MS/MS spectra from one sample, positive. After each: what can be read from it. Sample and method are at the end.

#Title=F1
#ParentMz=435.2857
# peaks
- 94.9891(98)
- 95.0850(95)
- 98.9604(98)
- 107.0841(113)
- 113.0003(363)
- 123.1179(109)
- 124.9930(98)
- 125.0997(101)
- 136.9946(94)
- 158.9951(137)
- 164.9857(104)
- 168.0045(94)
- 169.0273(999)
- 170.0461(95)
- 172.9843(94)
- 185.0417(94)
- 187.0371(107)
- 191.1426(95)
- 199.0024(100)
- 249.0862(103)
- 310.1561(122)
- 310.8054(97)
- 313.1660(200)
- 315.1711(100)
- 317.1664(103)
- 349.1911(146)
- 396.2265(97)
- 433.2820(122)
Ion formula probably C22H44O6P+. This scan alone may not settle the call. tR 11.9 min.

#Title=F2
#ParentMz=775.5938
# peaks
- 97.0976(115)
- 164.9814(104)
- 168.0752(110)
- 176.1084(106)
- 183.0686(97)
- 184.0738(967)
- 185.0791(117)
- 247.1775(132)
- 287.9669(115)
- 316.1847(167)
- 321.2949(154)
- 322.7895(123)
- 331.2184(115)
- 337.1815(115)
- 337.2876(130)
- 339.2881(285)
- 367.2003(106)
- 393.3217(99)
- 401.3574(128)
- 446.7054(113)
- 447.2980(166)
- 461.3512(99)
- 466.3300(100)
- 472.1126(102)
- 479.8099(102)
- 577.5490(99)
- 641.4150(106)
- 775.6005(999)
Ion formula probably C42H84N2O8P+. tR 13.1 min.

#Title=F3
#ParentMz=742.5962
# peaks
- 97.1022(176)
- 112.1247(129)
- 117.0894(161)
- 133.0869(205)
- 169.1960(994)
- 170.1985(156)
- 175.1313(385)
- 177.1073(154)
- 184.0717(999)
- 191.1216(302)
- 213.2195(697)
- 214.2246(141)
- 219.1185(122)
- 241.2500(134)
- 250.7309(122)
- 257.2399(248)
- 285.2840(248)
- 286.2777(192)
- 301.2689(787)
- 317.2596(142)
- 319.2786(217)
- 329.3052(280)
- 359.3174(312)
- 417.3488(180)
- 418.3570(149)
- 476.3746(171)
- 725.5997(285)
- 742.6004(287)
Fragments with one fitting formula: 169.1960 C12H25+, 97.1022 C7H13+. tR 12.4 min.

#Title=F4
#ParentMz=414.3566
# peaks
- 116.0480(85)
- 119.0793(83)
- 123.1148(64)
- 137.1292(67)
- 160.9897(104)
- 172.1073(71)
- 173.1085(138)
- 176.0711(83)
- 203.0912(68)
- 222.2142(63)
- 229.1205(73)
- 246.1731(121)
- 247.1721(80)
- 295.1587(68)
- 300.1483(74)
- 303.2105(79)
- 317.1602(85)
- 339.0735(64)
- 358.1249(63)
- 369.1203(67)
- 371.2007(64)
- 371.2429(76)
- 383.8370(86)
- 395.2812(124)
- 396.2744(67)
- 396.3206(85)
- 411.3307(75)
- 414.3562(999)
Ion formula probably C24H48NO4+. tR 14.3 min.

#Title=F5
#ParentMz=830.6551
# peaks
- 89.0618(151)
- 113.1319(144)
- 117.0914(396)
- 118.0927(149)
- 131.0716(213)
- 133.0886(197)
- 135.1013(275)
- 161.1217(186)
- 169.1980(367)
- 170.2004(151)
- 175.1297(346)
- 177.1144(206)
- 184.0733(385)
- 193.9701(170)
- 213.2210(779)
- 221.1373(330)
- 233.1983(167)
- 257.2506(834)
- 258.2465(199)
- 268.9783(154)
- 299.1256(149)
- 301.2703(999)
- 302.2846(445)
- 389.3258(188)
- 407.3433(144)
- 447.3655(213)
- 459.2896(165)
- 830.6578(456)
Fragments with one fitting formula: 135.1013 C6H15O3+, 117.0914 C6H13O2+, 113.1319 C8H17+. tR 12.2 min.

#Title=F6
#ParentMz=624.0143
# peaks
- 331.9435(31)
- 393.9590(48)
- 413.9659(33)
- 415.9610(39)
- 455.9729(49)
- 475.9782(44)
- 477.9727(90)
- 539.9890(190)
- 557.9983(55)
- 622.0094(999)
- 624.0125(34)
Reads as inorganic or metal-containing ion. tR 14.2 min.

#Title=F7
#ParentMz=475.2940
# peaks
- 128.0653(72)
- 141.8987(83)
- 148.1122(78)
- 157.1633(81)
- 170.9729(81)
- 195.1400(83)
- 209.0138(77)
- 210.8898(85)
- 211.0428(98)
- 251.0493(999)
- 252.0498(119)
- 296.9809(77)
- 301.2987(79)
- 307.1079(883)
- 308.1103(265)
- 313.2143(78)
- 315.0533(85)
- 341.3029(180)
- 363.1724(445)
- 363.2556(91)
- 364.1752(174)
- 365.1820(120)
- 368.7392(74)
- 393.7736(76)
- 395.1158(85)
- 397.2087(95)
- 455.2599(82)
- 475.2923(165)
Ion formula probably C28H44O4P+. This scan alone may not settle the call. tR 12.2 min.

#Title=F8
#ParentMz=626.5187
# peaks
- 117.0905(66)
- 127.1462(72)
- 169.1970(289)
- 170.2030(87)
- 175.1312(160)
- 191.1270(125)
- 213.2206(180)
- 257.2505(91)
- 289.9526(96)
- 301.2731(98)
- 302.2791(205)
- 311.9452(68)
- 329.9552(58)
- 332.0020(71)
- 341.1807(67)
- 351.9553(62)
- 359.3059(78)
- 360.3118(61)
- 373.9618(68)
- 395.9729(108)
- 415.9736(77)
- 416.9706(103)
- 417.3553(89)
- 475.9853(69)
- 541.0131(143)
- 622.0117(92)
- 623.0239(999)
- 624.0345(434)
Not annotated. tR 11.8 min.

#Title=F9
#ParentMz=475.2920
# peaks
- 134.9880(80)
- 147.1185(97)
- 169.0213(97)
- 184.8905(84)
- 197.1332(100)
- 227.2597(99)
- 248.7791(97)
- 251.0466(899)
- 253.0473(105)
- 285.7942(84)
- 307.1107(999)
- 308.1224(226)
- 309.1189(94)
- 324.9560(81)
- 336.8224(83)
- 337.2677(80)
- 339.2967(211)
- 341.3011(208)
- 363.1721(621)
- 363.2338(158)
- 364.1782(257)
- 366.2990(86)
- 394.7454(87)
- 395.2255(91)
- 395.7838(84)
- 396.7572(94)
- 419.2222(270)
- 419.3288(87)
Ion formula probably C28H44O4P+. This scan alone may not settle the call. tR 12.2 min.
Candidates for C28H43O4P [M+H]+, with the chance of each: CC(C)(C)CC(C)(C)c1ccc(OP(=O)(O)Oc2ccc(C(C)(C)CC(C)(C)C)cc2)cc1 0.16 | bis(2,4-ditert-butylphenyl) hydrogen phosphate, CC(C)(C)c1ccc(OP(=O)(O)Oc2ccc(C(C)(C)C)cc2C(C)(C)C)c(C(C)(C)C)c1 0.05 | bis(4-tert-butylphenyl) 2-ethylhexyl phosphate, CCCCC(CC)COP(=O)(Oc1ccc(C(C)(C)C)cc1)Oc1ccc(C(C)(C)C)cc1 0.04 | bis(4-octylphenyl) hydrogen phosphate, CCCCCCCCc1ccc(OP(=O)(O)Oc2ccc(CCCCCCCC)cc2)cc1 0.03 | other 0.72

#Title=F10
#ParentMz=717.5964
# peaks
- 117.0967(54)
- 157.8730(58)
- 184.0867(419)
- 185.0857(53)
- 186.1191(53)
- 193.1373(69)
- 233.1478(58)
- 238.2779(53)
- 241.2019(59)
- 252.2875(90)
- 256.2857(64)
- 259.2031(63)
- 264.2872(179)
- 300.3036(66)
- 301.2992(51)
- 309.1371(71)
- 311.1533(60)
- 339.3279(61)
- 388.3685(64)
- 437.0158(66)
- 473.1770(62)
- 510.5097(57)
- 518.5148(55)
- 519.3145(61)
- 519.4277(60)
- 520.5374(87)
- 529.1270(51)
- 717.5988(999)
Ion formula probably C40H81N2O8+. Another ion of the same compound would help confirm this. tR 12.9 min.

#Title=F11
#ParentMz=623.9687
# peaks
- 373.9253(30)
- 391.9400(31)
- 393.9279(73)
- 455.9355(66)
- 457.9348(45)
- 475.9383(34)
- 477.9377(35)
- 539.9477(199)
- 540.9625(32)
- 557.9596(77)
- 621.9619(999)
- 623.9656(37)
Reads as inorganic or metal-containing ion. tR 14.8 min.

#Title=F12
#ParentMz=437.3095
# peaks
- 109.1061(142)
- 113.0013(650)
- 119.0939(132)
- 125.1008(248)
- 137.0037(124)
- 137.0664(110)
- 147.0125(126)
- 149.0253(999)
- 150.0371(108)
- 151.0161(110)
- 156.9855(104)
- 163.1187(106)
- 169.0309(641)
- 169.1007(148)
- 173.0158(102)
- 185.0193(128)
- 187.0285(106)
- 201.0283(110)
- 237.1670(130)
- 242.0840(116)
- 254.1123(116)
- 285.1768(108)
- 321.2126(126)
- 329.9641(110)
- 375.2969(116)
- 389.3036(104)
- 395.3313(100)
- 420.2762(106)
Losses from the precursor: CH4S to 389.3036. Fragments with one fitting formula: 169.1007 C13H13+. tR 13.0 min.

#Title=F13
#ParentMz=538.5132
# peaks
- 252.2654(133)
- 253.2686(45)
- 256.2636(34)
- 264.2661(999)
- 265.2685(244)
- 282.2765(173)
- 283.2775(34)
Likely the lipid Cer 34:1;O2 (C34H67NO3, [M+H]+). This scan alone may not settle the call. tR 14.0 min.

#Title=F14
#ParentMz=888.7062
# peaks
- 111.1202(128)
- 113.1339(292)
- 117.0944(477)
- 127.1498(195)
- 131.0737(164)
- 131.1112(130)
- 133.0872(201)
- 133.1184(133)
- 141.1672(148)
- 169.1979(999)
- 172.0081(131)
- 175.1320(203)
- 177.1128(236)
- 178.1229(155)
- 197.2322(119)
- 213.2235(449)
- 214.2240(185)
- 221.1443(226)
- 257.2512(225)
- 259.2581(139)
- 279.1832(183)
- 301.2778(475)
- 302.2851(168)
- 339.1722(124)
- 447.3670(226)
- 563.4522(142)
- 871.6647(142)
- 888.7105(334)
Ion formula probably C57H94NO6+. Some main peaks are unassigned, so the spectrum may be mixed. tR 12.5 min.

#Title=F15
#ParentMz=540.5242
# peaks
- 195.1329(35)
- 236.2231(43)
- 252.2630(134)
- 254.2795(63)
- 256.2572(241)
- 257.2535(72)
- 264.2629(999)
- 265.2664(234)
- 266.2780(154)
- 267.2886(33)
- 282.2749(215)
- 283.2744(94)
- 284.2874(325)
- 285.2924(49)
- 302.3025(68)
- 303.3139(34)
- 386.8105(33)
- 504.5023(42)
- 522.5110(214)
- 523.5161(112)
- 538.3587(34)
Ion formula probably C34H68NO3+. The selected precursor is its M+2 isotope peak. tR 14.1 min.

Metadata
Organism or sample type: Homo sapiens
Mass spectrometer: maXis
Method: aqueous extract, maXis
Material: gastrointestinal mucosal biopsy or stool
Title: Human dataset
Tags: Human, Gastrointestinal tract
Repository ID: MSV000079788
